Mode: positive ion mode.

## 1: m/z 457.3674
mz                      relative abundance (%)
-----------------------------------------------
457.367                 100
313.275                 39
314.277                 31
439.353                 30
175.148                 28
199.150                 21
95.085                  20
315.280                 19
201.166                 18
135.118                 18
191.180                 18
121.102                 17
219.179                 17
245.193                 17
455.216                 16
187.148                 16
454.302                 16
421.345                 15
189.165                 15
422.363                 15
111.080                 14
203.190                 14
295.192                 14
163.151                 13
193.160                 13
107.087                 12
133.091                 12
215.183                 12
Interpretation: Ion formula C30H49O3+; adduct and structure open. Elutes at 4.2 min.

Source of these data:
Organism: Mus musculus
Acquired on: Bruker impact HD (Q-TOF)
Study design: Untargeted metabolomics of maternal and fetal samples from mice at embryonic day 15.5 in a maternal immune stimulation (MIA) pregnancy model.
This injection: time: embryonic day 15.5
Data set: Maternal and fetal metabolites during MIA (mosue) E15.5
Repository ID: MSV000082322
